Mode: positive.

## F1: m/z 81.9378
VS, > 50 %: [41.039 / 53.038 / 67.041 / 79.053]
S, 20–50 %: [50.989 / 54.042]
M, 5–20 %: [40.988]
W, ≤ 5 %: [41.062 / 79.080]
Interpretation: No annotation.

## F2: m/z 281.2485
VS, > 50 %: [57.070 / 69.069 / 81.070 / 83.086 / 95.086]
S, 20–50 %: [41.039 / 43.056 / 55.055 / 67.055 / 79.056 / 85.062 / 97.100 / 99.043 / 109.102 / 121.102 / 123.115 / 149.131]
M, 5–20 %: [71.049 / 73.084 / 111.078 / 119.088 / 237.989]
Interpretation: Fragments with one fitting formula: 81.070 C6H9+, 71.049 C4H7O+, 69.069 C5H9+, 67.055 C5H7+, 57.070 C4H9+, 41.039 C3H5+.

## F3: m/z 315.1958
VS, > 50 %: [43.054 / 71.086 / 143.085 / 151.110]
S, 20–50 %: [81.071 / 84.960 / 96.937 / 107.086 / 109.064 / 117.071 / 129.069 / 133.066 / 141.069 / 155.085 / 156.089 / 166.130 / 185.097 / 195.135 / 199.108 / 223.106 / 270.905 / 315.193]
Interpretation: Ion formula probably C20H27O3+.

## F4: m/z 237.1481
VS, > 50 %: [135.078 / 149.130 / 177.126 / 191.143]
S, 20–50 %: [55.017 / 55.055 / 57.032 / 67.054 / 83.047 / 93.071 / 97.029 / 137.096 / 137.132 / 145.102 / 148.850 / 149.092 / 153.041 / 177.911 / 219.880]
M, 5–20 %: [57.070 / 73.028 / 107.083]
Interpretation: Neutral losses: CH2O2 to 191.143, C2H4O2 to 177.126. Fragments with one fitting formula: 137.132 C10H17+, 137.096 C9H13O+, 97.029 C5H5O2+, 67.054 C5H7+, 57.070 C4H9+, 55.017 C3H3O+.

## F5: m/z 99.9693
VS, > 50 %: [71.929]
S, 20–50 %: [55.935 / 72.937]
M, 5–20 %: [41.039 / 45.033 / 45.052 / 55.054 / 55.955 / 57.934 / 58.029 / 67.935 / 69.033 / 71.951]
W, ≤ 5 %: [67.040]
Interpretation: Not annotated.

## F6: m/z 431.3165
VS, > 50 %: [97.065 [C6H9O+] / 395.295 [C27H39O2+ loss of 2 H2O]]
S, 20–50 %: [177.128 [C12H17O+] / 269.189 [C19H25O+ loss of C8H18O3] / 367.298 [C26H39O+ loss of CH2O2 + H2O] / 377.283 [C27H37O+ loss of 3 H2O] / 413.303 / 431.313 [C27H43O4+ (precursor)]]
M, 5–20 %: [95.086 [C7H11+] / 109.102 / 119.087 / 123.116 [C9H15+] / 149.096 [C10H13O+] / 161.095 / 165.126 [C11H17O+] / 173.132 [C13H17+] / 184.070 / 197.131 [C15H17+] / 237.183 / 271.203 / 299.233 / 396.297]
Interpretation: Likely CC(CCCC(C)C1CCC2C3C(O)CC4=CC(=O)CCC4(C)C3CCC12C)C(=O)O (C27H42O4, [M+H]+). Likely class: Steroids and steroid derivatives. Confidence 0.83.
Chance of each structure for C27H42O4 [M+H]+: 83% CC(CCCC(C)C1CCC2C3C(O)CC4=CC(=O)CCC4(C)C3CCC12C)C(=O)O; 3% CC(CCCC(C)C1C(O)CC2C3CC=C4CC(=O)CCC4(C)C3CCC21C)C(=O)O; 14% something else

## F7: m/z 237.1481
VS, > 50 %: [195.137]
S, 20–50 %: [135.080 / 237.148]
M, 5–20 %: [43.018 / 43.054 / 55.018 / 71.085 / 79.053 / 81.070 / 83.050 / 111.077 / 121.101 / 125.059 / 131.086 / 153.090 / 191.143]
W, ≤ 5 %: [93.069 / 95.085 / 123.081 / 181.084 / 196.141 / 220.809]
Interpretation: Neutral losses: C2H2O to 195.137. Fragments with one fitting formula: 135.080 C9H11O+, 125.059 C7H9O2+, 121.101 C9H13+, 81.070 C6H9+, 71.085 C5H11+, 55.018 C3H3O+, 43.054 C3H7+, 43.018 C2H3O+.

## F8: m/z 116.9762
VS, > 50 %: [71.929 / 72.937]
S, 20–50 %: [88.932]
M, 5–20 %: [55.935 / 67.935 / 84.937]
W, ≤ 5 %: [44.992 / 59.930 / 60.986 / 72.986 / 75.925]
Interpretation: Likely inorganic or metal-containing ion. Confidence 0.80.

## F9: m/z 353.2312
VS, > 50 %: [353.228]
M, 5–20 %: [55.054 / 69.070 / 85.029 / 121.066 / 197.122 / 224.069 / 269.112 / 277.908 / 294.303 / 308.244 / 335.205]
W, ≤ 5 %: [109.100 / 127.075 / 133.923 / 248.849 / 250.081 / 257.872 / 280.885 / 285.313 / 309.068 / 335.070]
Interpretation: Fragments with one fitting formula: 127.075 C7H11O2+, 69.070 C5H9+, 55.054 C4H7+.

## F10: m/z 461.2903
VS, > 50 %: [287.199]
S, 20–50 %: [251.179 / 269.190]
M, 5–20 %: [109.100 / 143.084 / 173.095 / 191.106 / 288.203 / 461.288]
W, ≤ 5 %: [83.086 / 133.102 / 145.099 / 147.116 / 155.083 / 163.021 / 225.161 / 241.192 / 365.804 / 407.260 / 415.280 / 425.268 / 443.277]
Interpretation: Likely formula C27H40O6 ([M+H]+, ion C27H41O6+).

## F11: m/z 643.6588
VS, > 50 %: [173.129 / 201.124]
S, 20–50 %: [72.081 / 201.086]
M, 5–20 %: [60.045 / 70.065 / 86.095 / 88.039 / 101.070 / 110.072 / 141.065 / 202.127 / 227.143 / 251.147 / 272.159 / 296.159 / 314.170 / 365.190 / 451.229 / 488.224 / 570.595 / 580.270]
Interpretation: Fragments with one fitting formula: 173.129 C8H17N2O2+, 88.039 C3H6NO2+, 72.081 C4H10N+, 70.065 C4H8N+.

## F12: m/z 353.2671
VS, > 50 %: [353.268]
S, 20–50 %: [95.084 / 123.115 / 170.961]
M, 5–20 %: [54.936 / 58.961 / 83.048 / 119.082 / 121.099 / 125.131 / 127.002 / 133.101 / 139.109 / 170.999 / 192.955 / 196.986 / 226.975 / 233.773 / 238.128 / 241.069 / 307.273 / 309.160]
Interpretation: Fragments with one fitting formula: 133.101 C10H13+, 127.002 C5H3O4+.

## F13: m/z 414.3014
VS, > 50 %: [339.268 [C24H35O+ loss of C2H5NO2] / 414.299 [C26H40NO3+ (precursor)]]
S, 20–50 %: [76.040 [C2H6NO2+] / 158.082 [C7H12NO3+] / 215.179 [C16H23+ loss of C10H17NO3] / 321.258 [C24H33+ loss of C2H7NO3]]
M, 5–20 %: [109.102 [C8H13+] / 119.086 [C9H11+] / 121.102 [C9H13+] / 133.101 [C10H13+] / 135.116 [C10H15+] / 147.117 [C11H15+] / 149.132 [C11H17+] / 161.132 [C12H17+] / 175.148 [C13H19+] / 201.164 [C15H21+] / 211.148 [C16H19+] / 229.158 [C16H21O+ loss of C10H19NO2] / 229.194 / 243.174 [C17H23O+ loss of C9H17NO2] / 243.209 / 252.159 [C14H22NO3+ loss of C12H18]]
Interpretation: Likely Glycoursodeoxycholic acid, CC(CCC(=O)NCC(=O)O)C1CCC2C3C(O)CC4CC(O)CCC4(C)C3CCC12C (C26H43NO5, [M+H-2H2O]+). Likely class: Steroids and steroid derivatives. Confidence 0.80.
Chance of each structure for C26H43NO5 [M+H-2H2O]+: 80% Glycoursodeoxycholic acid, CC(CCC(=O)NCC(=O)O)C1CCC2C3C(O)CC4CC(O)CCC4(C)C3CCC12C; 3% glycodeoxycholic acid, CC(CCC(=O)NCC(=O)O)C1CCC2C3CCC4CC(O)CCC4(C)C3CC(O)C12C; 3% Glycohyodeoxycholic acid, CC(CCC(=O)NCC(=O)O)C1CCC2C3CC(O)C4CC(O)CCC4(C)C3CCC12C; 14% something else

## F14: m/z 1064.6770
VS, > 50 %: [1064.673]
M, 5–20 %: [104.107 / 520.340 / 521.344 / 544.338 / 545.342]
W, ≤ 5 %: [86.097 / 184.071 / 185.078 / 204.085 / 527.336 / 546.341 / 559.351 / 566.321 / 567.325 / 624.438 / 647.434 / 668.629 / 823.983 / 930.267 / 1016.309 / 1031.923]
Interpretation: Fragments with one fitting formula: 104.107 C5H14NO+, 86.097 C5H12N+. Commonly read as 104.107 (choline), though other structures fit.

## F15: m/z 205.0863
VS, > 50 %: [149.024 [C8H5O3+ loss of C4H8]]
M, 5–20 %: [41.039 [C3H5+ loss of C9H8O3] / 57.070 [C4H9+ loss of C8H4O3] / 65.039 [C5H5+ loss of C7H8O3] / 93.035 / 121.029 [C7H5O2+ loss of C5H8O]]
Interpretation: Likely Monobutyl phthalate, CCCCOC(=O)c1ccccc1C(=O)O (C12H14O4, [M+H-H2O]+). Likely class: Benzene and substituted derivatives. Confidence 0.81.
Chance of each structure for C12H14O4 [M+H-H2O]+: 81% Monobutyl phthalate, CCCCOC(=O)c1ccccc1C(=O)O; 19% something else

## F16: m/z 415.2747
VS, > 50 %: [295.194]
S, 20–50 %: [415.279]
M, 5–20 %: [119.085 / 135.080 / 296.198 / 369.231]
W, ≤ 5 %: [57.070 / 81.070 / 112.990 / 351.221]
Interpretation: Fragments with one fitting formula: 135.080 C9H11O+, 119.085 C9H11+. Formula candidates: C20H39N4O3S+, score 0.09.

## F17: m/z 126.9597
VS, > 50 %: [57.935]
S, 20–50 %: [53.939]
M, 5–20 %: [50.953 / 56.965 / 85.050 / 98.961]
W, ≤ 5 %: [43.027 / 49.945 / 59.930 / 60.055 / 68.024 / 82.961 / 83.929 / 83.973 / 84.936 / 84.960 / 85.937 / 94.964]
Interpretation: Likely inorganic or metal-containing ion. Confidence 0.80.

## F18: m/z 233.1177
VS, > 50 %: [145.101 [C11H13+ loss of C3H4O3] / 173.096 [C12H13O+ loss of C2H4O2]]
S, 20–50 %: [117.070 [C9H9+ loss of C5H8O3] / 177.090]
M, 5–20 %: [105.068 / 121.065 [C8H9O+ loss of C6H8O2] / 145.068 / 155.086 / 205.120]
W, ≤ 5 %: [43.018 / 57.936 / 59.014 / 87.066 / 91.053 / 127.863 / 128.063 / 129.067 / 129.872 / 153.064 / 154.996 / 157.985 / 233.116 [C14H17O3+ (precursor)]]
Interpretation: Ion formula probably C14H17O3+. This spectrum alone may not be enough to confirm it. Confidence 0.78.

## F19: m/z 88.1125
VS, > 50 %: [46.065 [C2H8N+ loss of C3H6]]
S, 20–50 %: [41.039 [C3H5+ loss of C2H9N] / 43.055 [C3H7+ loss of C2H7N] / 55.934 / 55.957]
M, 5–20 %: [44.050 [C2H6N+ loss of C3H8] / 59.930 / 60.081 [C3H10N+ loss of C2H4] / 88.112 [C5H14N+ (precursor)]]
W, ≤ 5 %: [43.019]
Interpretation: Likely formula C5H13N ([M+H]+, ion C5H14N+). Likely class: Organonitrogen compounds. Confidence 0.89.
Chance of each structure for C5H13N [M+H]+: 16% N-ethylpropan-1-amine, CCCNCC; 8% N,N-dimethylpropan-1-amine, CCCN(C)C; 4% N-ethylpropan-2-amine, CCNC(C)C; 3% methanidyl-methyl-propan-2-ylazanium, [CH2-][NH+](C)C(C)C; 69% something else

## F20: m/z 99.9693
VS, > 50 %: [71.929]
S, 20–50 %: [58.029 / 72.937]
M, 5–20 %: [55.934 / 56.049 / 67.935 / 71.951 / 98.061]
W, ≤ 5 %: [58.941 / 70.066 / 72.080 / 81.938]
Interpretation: Not annotated.

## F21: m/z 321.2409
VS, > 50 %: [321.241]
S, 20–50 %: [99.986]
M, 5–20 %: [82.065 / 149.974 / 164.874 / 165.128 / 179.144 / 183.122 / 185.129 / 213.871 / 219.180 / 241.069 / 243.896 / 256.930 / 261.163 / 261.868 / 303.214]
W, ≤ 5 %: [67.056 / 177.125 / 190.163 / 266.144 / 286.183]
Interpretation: Fragments with one fitting formula: 165.128 C11H17O+, 82.065 C5H8N+.

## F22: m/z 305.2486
VS, > 50 %: [43.055 [C3H7+] / 67.055 [C5H7+] / 93.069 / 95.085 [C7H11+] / 109.100 [C8H13+ loss of C12H20O2] / 305.246 [C20H33O2+ (precursor)]]
S, 20–50 %: [55.055 / 69.069 [C5H9+] / 81.069 [C6H9+] / 83.086 [C6H11+] / 91.054 [C7H7+] / 107.086 [C8H11+ loss of C12H22O2] / 121.101 [C9H13+ loss of C11H20O2] / 131.086 [C10H11+ loss of C10H22O2] / 147.115 / 149.132 [C11H17+ loss of C9H16O2] / 161.130 / 164.872 / 173.131 / 177.164 [C13H21+ loss of C7H12O2] / 189.125 / 254.866]
Interpretation: Composition C20H33O2+; not identified further. Confidence 1.00.

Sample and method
Species: Homo sapiens
Mass spectrometer: 6545 Q-TOF LC/MS
Dose: 05 uL injection
Title: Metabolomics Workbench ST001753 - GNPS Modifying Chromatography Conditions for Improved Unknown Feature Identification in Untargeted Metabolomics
